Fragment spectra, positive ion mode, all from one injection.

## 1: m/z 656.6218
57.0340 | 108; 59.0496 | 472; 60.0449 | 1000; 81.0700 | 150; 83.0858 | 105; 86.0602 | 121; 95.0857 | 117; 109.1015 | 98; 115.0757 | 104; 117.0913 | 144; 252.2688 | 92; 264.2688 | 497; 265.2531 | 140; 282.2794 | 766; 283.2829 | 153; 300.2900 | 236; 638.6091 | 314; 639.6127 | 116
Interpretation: Tentatively the lipid Cer 40:0;O4 (C40H81NO5, [M+H]+). Confidence 0.57. It comes off at 382 s.
Peak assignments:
m/z 57.0340 C3H5O+
m/z 59.0496 C3H7O+
m/z 60.0449 C2H6NO+
m/z 81.0700 C6H9+
m/z 83.0858 C6H11+
m/z 86.0602 C4H8NO+
m/z 95.0857 C7H11+
m/z 109.1015 C8H13+
m/z 115.0757 C6H11O2+
m/z 117.0913 C6H13O2+
m/z 252.2688 C17H34N+
m/z 264.2688 C18H34N+
m/z 265.2531 C18H33O+
m/z 282.2794 C18H36NO+
m/z 300.2900 C18H38NO2+
m/z 638.6091 C40H80NO4+

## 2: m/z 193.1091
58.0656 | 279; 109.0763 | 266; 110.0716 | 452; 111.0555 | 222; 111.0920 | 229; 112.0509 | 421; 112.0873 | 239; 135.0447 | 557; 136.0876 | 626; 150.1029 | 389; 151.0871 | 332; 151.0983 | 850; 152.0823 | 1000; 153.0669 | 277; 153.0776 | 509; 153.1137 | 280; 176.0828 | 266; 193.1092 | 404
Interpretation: Ion formula probably C9H13N4O+. This spectrum alone may not be enough to confirm it. Confidence 0.68. It comes off at 391 s.
Peak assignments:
m/z 58.0656 C3H8N+
m/z 109.0763 C6H9N2+
m/z 110.0716 C5H8N3+
m/z 111.0555 C5H7N2O+
m/z 111.0920 C6H11N2+
m/z 112.0509 C4H6N3O+
m/z 112.0873 C5H10N3+
m/z 136.0876 C7H10N3+
m/z 150.1029 C8H12N3+
m/z 151.0871 C8H11N2O+
m/z 151.0983 C7H11N4+
m/z 152.0823 C7H10N3O+
m/z 153.0776 C6H9N4O+
m/z 176.0828 C9H10N3O+
m/z 193.1092 C9H13N4O+ precursor

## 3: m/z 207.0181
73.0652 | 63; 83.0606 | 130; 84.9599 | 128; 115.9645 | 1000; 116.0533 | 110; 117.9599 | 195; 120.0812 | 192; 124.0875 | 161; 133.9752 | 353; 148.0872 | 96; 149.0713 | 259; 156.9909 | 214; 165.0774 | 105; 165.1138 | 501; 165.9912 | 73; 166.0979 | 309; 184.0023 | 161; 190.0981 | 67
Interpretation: By mass alone: 83.0606 C4H7N2+. It comes off at 395 s.

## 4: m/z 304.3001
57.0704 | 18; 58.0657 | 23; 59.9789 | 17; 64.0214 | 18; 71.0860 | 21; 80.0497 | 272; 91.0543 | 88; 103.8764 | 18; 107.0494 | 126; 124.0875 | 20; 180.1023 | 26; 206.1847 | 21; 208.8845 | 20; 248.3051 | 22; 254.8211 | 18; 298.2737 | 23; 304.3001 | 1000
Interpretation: Ion formula probably C21H38N+. This spectrum alone may not be enough to confirm it. Confidence 0.59. It comes off at 400 s.
Candidates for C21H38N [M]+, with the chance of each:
Benzododecinium, CCCCCCCCCCCC[N+](C)(C)Cc1ccccc1 (44%)
something else (56%)
Peak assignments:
m/z 57.0704 C4H9+
m/z 58.0657 C3H8N+
m/z 71.0860 C5H11+
m/z 80.0497 C5H6N+
m/z 91.0543 C7H7+
m/z 304.3001 C21H38N+ precursor

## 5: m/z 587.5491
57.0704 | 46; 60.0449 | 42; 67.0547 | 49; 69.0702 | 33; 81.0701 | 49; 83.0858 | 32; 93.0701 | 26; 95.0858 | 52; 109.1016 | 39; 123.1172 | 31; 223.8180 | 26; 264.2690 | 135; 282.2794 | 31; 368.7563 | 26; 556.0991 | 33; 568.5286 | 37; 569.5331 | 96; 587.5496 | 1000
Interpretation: [M+Na]+ of C36H72N2O2; a weak lead is N-[2-(hexadecanoylamino)ethyl]octadecanamide, CCCCCCCCCCCCCCCCCC(=O)NCCNC(=O)CCCCCCCCCCCCCCC or something close to it. Another ion of the same compound would help confirm this. Confidence 0.63. It comes off at 400 s.
Peak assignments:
m/z 57.0704 C4H9+
m/z 60.0449 C2H6NO+
m/z 67.0547 C5H7+
m/z 69.0702 C5H9+
m/z 81.0701 C6H9+
m/z 83.0858 C6H11+
m/z 93.0701 C7H9+
m/z 95.0858 C7H11+
m/z 109.1016 C8H13+
m/z 123.1172 C9H15+
m/z 264.2690 C18H34N+
m/z 282.2794 C18H36NO+
m/z 587.5496 C36H72N2NaO2+ precursor

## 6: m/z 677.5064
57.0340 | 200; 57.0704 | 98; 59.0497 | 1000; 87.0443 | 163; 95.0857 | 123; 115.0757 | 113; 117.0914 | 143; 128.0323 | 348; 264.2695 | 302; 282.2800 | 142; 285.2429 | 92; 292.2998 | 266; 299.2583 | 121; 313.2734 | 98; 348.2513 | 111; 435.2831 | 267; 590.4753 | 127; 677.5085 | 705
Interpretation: Ion formula probably C37H70N2NaO7+. This spectrum alone may not be enough to confirm it. Confidence 0.53. It comes off at 406 s.
Candidates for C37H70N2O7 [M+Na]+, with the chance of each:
CC(C)CCCCCCCCCCCC(=O)OC(CCCCCCCCCCCC(C)C)CC(=O)NCC(=O)NC(CO)C(=O)O (22%)
NAGlySer 15:0/17:0, CCCCCCCCCCCCCCC(=O)OC(CCCCCCCC)CCCCCCCC(=O)NCC(=O)NC(CO)C(=O)O (3%)
something else (75%)
Peak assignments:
m/z 57.0340 C3H5O+
m/z 57.0704 C4H9+
m/z 59.0497 C3H7O+
m/z 87.0443 C4H7O2+
m/z 95.0857 C7H11+
m/z 115.0757 C6H11O2+
m/z 117.0914 C6H13O2+
m/z 128.0323 C3H7NNaO3+
m/z 264.2695 C18H34N+
m/z 282.2800 C18H36NO+
m/z 285.2429 C17H33O3+
m/z 292.2998 C20H38N+
m/z 299.2583 C18H35O3+
m/z 313.2734 C19H37O3+
m/z 348.2513 C19H35NNaO3+
m/z 435.2831 C22H40N2NaO5+
m/z 590.4753 C34H65NNaO5+
m/z 677.5085 C37H70N2NaO7+ precursor

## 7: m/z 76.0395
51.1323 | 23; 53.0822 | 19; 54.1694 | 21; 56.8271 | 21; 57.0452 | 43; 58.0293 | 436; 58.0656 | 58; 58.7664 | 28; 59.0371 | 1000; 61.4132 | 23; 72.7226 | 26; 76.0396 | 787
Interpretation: Ion formula C2H6NO2+; adduct and structure open. Possibly formed in the source. Confidence 0.98. It comes off at 432 s.
Peak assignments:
m/z 58.0293 C2H4NO+
m/z 76.0396 C2H6NO2+ precursor

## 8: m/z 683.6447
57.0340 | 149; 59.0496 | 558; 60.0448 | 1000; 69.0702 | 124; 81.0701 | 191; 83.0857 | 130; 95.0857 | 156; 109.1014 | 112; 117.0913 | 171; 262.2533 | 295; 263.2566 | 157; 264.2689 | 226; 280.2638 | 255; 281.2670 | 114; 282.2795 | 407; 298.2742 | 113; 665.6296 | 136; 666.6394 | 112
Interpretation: Candidate ion formulas, none certain: C45H83N2O2+ 0.40. By mass alone: 117.0913 C6H13O2+, 109.1014 C8H13+, 95.0857 C7H11+, 83.0857 C6H11+, 81.0701 C6H9+, 69.0702 C5H9+, 60.0448 C2H6NO+, 59.0496 C3H7O+, 57.0340 C3H5O+. It comes off at 432 s.

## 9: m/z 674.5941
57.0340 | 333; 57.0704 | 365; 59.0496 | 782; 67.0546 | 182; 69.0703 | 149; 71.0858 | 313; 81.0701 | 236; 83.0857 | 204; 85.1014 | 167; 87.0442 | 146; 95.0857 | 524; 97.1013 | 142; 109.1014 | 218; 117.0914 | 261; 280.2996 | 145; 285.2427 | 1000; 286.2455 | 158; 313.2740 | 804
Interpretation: Likely formula C39H76O7 ([M+NH4]+, ion C39H80NO7+). Confidence 0.71. It comes off at 433 s.
Peak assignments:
m/z 57.0340 C3H5O+
m/z 57.0704 C4H9+
m/z 59.0496 C3H7O+
m/z 67.0546 C5H7+
m/z 69.0703 C5H9+
m/z 71.0858 C5H11+
m/z 81.0701 C6H9+
m/z 83.0857 C6H11+
m/z 85.1014 C6H13+
m/z 87.0442 C4H7O2+
m/z 95.0857 C7H11+
m/z 97.1013 C7H13+
m/z 109.1014 C8H13+
m/z 117.0914 C6H13O2+
m/z 280.2996 C19H38N+
m/z 285.2427 C17H33O3+
m/z 313.2740 C19H37O3+

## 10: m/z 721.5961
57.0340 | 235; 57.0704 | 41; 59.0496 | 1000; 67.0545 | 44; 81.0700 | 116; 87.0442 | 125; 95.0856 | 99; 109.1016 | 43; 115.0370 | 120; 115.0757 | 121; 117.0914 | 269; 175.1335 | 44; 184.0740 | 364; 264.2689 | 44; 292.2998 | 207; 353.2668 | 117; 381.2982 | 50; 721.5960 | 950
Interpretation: By mass alone: 117.0914 C6H13O2+, 115.0757 C6H11O2+, 95.0856 C7H11+, 87.0442 C4H7O2+, 81.0700 C6H9+, 59.0496 C3H7O+, 57.0340 C3H5O+. It comes off at 443 s.

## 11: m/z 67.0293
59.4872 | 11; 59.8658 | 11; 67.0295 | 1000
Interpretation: Ion formula probably C3H3N2+. Possibly formed in the source. It comes off at 445 s.

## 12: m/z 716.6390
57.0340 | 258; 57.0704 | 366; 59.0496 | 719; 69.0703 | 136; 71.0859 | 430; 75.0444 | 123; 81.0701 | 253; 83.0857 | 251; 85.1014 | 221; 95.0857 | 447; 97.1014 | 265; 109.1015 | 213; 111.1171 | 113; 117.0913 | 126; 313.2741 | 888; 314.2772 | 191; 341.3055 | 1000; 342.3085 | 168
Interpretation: Candidate ion formulas, none certain: C42H86NO7+ 0.55. If C42H86NO7+: fragment formulas: 341.3055 C21H41O3+, 313.2741 C19H37O3+, 117.0913 C6H13O2+, 111.1171 C8H15+, 109.1015 C8H13+, 97.1014 C7H13+, 95.0857 C7H11+, 85.1014 C6H13+, 83.0857 C6H11+, 81.0701 C6H9+, 75.0444 C3H7O2+, 71.0859 C5H11+, 69.0703 C5H9+, 59.0496 C3H7O+, 57.0704 C4H9+, 57.0340 C3H5O+. It comes off at 446 s.

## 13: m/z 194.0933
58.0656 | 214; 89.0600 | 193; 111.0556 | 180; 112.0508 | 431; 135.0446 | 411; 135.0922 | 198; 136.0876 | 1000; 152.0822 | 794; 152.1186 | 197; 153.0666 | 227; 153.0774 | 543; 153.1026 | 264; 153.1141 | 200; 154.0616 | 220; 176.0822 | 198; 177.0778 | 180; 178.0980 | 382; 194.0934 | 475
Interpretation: Likely formula C9H11N3O2 ([M+H]+, ion C9H12N3O2+). Confidence 0.82. It comes off at 451 s.
Peak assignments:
m/z 58.0656 C3H8N+
m/z 111.0556 C5H7N2O+
m/z 112.0508 C4H6N3O+
m/z 135.0446 C8H7O2+
m/z 135.0922 C8H11N2+
m/z 136.0876 C7H10N3+
m/z 152.0822 C7H10N3O+
m/z 153.0666 C7H9N2O2+
m/z 154.0616 C6H8N3O2+
m/z 176.0822 C9H10N3O+
m/z 194.0934 C9H12N3O2+ precursor

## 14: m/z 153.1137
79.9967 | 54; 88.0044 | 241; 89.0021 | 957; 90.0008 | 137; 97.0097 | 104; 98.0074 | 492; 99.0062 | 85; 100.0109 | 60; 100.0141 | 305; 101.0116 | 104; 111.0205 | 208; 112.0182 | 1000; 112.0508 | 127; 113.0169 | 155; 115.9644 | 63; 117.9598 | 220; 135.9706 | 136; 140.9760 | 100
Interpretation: Ion formula probably C7H13N4+. Some main peaks are unassigned, so the spectrum may be mixed. It comes off at 452 s.

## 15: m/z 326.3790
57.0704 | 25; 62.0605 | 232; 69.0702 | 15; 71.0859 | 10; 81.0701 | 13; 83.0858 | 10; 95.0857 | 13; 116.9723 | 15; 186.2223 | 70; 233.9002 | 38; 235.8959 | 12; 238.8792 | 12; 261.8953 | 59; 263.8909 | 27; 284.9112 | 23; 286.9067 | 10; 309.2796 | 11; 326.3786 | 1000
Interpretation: Ion formula probably C22H48N+. A better scan would help confirm this. It comes off at 455 s.

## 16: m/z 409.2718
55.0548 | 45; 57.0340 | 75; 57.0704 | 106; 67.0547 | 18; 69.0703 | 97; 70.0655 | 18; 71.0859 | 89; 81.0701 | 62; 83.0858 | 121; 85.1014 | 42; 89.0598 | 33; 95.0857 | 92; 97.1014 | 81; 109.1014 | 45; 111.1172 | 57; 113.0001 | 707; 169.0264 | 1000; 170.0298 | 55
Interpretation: Likely formula C20H41O6P ([M+H]+, ion C20H42O6P+). Confidence 0.90. It comes off at 458 s.
Candidates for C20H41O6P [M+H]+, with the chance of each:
CCCCCCCCCCCCCCCC1OCC(COP(=O)(O)OC)O1 (in silico) (19%)
something else (81%)
Peak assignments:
m/z 55.0548 C4H7+
m/z 57.0340 C3H5O+
m/z 57.0704 C4H9+
m/z 69.0703 C5H9+
m/z 71.0859 C5H11+
m/z 81.0701 C6H9+
m/z 83.0858 C6H11+
m/z 85.1014 C6H13+
m/z 95.0857 C7H11+
m/z 97.1014 C7H13+
m/z 109.1014 C8H13+
m/z 111.1172 C8H15+
m/z 113.0001 CH6O4P+
m/z 169.0264 C4H10O5P+

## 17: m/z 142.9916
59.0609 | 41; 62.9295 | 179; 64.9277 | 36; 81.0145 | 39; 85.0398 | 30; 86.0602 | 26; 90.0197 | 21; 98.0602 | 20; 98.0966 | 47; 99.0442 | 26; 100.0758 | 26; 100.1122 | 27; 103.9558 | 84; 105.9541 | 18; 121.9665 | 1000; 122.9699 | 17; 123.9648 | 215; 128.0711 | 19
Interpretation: Probably not a sample metabolite as such: copper adduct ion, CuC6H8+. Confidence 0.80. It comes off at 465 s.

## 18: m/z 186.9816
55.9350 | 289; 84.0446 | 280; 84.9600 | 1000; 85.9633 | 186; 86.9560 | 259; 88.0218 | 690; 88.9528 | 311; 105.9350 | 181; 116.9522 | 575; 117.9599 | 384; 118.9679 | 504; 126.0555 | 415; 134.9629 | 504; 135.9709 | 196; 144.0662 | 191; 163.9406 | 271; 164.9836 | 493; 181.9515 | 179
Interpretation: Likely inorganic or metal-containing ion. Confidence 0.80. It comes off at 537 s.

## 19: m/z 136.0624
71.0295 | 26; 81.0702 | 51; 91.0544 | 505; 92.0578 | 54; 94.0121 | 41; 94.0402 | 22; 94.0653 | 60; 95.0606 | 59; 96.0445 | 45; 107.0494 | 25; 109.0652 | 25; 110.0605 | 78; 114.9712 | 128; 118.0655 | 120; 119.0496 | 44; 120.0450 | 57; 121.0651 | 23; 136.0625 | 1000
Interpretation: Ion formula probably C5H6N5+. It comes off at 540 s.

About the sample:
Organism: Mus musculus
Instrument: Q-Exactive
Preparation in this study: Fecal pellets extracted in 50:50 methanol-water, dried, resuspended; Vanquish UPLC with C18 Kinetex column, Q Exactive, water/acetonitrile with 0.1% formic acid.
Material: feces
Project: assorted dataset
